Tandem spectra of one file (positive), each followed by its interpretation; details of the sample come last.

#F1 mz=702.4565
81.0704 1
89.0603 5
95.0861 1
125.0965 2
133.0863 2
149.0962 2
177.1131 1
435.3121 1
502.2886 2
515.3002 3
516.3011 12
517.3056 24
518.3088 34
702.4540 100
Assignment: Low-mass fragments fit 149.0962 C10H13O+, 133.0863 C6H13O3+, 89.0603 C4H9O2+. No formula scored well. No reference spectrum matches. RT 802 s.

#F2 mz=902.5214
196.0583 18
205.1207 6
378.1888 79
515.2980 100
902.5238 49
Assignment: Ion C47H77NNaO14+, likely [M+Na]+ of C47H77NO14; structure open. (p = 0.76). RT 793 s.

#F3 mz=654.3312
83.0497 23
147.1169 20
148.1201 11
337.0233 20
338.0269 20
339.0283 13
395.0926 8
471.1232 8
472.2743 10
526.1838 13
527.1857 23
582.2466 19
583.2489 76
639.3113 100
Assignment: Best ion formula, uncertain: C33H54NO8P2+. This scan alone may not settle the call. (p = 0.76). RT 813 s.

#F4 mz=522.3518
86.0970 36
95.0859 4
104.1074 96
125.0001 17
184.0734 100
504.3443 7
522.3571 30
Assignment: Low-mass fragments fit 104.1074 C5H14NO+, 86.0970 C5H12N+. Possible markers: 104.1074 (choline). Formula candidates: C26H49N3NaO6+, score 0.15. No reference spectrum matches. RT 832 s.

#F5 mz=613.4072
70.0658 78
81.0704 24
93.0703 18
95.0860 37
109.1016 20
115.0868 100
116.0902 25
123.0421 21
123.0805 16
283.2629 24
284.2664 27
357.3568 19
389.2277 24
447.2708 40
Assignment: Low-mass fragments fit 115.0868 C5H11N2O+, 109.1016 C8H13+, 95.0860 C7H11+, 81.0704 C6H9+, 70.0658 C4H8N+. Possible markers: 70.0658 (proline immonium). No formula scored well. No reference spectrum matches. RT 832 s.

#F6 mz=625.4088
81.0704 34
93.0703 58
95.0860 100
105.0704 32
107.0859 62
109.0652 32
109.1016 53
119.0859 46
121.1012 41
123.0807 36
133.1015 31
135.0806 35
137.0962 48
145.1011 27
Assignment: Low-mass fragments fit 137.0962 C9H13O+, 109.1016 C8H13+, 107.0859 C8H11+, 95.0860 C7H11+, 93.0703 C7H9+. Formula candidates: C38H57O7+, score 0.66. If right, neutral C38H56O7, [M+H]+. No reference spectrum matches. RT 781 s.

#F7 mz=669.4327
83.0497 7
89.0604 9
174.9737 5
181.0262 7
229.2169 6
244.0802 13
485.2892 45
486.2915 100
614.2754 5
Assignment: Low-mass fragments fit 89.0604 C4H9O2+, 83.0497 C5H7O+. No formula scored well. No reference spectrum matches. RT 826 s.

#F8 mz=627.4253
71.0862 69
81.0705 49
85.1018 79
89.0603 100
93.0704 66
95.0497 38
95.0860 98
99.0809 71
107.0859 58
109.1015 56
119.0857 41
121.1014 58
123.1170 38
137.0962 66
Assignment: Low-mass fragments fit 99.0809 C6H11O+, 95.0860 C7H11+, 89.0603 C4H9O2+, 85.1018 C6H13+, 71.0862 C5H11+. Possible markers: 89.0603 (polyethylene glycol unit). Formula candidates: C38H59O7+, score 0.78. If right, neutral C38H58O7, [M+H]+. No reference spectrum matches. RT 805 s.

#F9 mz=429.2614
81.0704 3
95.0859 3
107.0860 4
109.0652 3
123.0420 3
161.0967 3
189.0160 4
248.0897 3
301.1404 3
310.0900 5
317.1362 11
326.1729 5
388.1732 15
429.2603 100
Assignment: Ion C24H38NaO5+, likely [M+Na]+ of C24H38O5; structure open. This scan alone may not settle the call. (p = 0.76). RT 829 s.

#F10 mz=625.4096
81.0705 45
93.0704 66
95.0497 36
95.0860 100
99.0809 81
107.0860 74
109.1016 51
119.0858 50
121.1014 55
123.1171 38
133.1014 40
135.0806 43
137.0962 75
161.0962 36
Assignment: Low-mass fragments fit 137.0962 C9H13O+, 107.0860 C8H11+, 99.0809 C6H11O+, 95.0860 C7H11+, 93.0704 C7H9+. Formula candidates: C38H57O7+, score 0.81. If right, neutral C38H56O7, [M+H]+. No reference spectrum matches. RT 751 s.

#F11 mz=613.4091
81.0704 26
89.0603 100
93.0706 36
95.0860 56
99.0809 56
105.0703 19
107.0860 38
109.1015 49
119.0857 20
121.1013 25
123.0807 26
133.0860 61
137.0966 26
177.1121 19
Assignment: Best ion formula, uncertain: C37H57O7+. (p = 0.77). RT 808 s.

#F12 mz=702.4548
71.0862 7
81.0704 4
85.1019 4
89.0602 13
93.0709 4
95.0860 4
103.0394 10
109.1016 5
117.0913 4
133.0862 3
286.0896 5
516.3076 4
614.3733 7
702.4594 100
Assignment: Low-mass fragments fit 109.1016 C8H13+, 103.0394 C4H7O3+, 95.0860 C7H11+, 89.0602 C4H9O2+, 81.0704 C6H9+. Possible markers: 89.0602 (polyethylene glycol unit). No formula scored well. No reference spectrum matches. RT 837 s.

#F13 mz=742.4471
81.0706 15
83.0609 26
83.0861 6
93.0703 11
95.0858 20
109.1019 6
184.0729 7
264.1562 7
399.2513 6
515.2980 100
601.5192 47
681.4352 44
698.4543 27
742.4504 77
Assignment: Low-mass fragments fit 95.0858 C7H11+, 93.0703 C7H9+, 83.0861 C6H11+, 83.0609 C4H7N2+, 81.0706 C6H9+. No formula scored well. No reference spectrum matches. RT 755 s.

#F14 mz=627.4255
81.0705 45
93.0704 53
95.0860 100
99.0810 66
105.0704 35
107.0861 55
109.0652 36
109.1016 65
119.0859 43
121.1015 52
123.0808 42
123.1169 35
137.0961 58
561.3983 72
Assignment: Low-mass fragments fit 137.0961 C9H13O+, 109.1016 C8H13+, 107.0861 C8H11+, 99.0810 C6H11O+, 95.0860 C7H11+. No formula scored well. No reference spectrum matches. RT 797 s.

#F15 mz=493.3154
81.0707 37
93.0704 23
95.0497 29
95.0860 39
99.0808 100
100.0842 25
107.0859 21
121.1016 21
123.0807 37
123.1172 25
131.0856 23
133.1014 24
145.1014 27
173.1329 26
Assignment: Best ion formula, uncertain: C28H45O7+. (p = 0.82). RT 761 s.

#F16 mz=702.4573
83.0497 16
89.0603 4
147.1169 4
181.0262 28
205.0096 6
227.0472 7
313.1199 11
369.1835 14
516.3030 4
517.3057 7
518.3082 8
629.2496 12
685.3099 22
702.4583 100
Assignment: Low-mass fragments fit 147.1169 C11H15+, 89.0603 C4H9O2+, 83.0497 C5H7O+. No formula scored well. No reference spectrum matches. RT 826 s.

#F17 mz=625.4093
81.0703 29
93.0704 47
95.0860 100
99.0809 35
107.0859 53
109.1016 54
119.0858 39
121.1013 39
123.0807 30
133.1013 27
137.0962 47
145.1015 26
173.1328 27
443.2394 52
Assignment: Low-mass fragments fit 137.0962 C9H13O+, 109.1016 C8H13+, 107.0859 C8H11+, 95.0860 C7H11+, 93.0704 C7H9+. Formula candidates: C38H57O7+, score 0.76. If right, neutral C38H56O7, [M+H]+. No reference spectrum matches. RT 787 s.

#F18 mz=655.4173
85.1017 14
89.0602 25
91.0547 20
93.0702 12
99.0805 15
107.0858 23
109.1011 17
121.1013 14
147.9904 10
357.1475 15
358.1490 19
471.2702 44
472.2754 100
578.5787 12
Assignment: Best ion formula, uncertain: C37H60NaO8+. This scan alone may not settle the call. RT 806 s.

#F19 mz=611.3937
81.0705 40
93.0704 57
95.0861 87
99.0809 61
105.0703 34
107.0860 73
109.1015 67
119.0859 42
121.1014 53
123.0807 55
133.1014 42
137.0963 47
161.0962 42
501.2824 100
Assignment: Low-mass fragments fit 109.1015 C8H13+, 107.0860 C8H11+, 99.0809 C6H11O+, 95.0861 C7H11+, 93.0704 C7H9+. No formula scored well. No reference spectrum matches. RT 752 s.

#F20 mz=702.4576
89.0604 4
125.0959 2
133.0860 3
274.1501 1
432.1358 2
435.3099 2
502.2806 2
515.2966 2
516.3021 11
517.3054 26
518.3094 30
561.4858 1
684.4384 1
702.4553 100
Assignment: Low-mass fragments fit 133.0860 C6H13O3+, 125.0959 C8H13O+, 89.0604 C4H9O2+. No formula scored well. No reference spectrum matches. RT 802 s.

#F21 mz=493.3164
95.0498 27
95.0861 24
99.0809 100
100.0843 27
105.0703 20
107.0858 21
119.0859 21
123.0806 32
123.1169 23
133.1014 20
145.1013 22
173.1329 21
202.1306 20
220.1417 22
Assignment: Best ion formula, uncertain: C28H45O7+. (p = 0.82). RT 759 s.

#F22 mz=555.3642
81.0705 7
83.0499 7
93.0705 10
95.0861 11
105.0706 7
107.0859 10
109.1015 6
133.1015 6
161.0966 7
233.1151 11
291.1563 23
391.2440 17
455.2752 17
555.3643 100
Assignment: Ion C32H52NaO6+, likely [M+Na]+ of C32H52O6; structure open. (p = 0.79). RT 768 s.

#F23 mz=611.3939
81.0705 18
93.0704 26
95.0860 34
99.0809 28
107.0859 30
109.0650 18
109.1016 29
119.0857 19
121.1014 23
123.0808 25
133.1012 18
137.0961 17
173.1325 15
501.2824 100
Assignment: Low-mass fragments fit 109.1016 C8H13+, 107.0859 C8H11+, 99.0809 C6H11O+, 95.0860 C7H11+, 93.0704 C7H9+. No formula scored well. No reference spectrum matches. RT 754 s.

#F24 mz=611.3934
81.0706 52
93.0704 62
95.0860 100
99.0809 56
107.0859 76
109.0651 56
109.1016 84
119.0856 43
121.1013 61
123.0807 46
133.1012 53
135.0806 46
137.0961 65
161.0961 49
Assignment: Low-mass fragments fit 137.0961 C9H13O+, 109.1016 C8H13+, 107.0859 C8H11+, 95.0860 C7H11+, 93.0704 C7H9+. No formula scored well. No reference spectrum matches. RT 762 s.

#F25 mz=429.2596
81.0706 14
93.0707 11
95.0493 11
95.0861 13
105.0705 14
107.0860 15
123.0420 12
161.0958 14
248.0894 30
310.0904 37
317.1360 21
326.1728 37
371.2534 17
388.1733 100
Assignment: Low-mass fragments fit 107.0860 C8H11+, 105.0705 C8H9+, 95.0861 C7H11+, 95.0493 C6H7O+. No formula scored well. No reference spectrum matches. RT 831 s.

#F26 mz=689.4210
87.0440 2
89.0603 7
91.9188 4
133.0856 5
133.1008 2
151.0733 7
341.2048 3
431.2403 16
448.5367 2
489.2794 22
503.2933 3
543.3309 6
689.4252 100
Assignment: Low-mass fragments fit 89.0603 C4H9O2+, 87.0440 C4H7O2+. Possible markers: 89.0603 (polyethylene glycol unit). No formula scored well. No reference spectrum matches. RT 775 s.

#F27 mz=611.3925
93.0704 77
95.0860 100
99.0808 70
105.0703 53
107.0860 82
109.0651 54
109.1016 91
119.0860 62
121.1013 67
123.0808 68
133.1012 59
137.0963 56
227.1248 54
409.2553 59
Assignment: Low-mass fragments fit 109.1016 C8H13+, 107.0860 C8H11+, 99.0808 C6H11O+, 95.0860 C7H11+, 93.0704 C7H9+. Formula candidates: C35H56NaO7+, score 0.09. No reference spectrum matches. RT 760 s.

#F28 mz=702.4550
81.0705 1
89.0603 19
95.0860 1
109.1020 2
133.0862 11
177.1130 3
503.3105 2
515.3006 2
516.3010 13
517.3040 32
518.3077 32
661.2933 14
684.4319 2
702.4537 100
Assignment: Low-mass fragments fit 133.0862 C6H13O3+, 89.0603 C4H9O2+. Possible markers: 133.0862 (polyethylene glycol unit), 89.0603 (polyethylene glycol unit). No formula scored well. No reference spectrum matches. RT 810 s.

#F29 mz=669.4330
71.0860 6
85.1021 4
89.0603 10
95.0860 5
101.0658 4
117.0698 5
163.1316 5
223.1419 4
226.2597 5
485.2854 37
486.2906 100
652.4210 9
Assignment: Low-mass fragments fit 95.0860 C7H11+, 89.0603 C4H9O2+, 71.0860 C5H11+. No formula scored well. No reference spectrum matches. RT 825 s.

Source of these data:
Instrument: Q Exactive
Run type: medium control
Medium: MYM
Extract: methanol
Title: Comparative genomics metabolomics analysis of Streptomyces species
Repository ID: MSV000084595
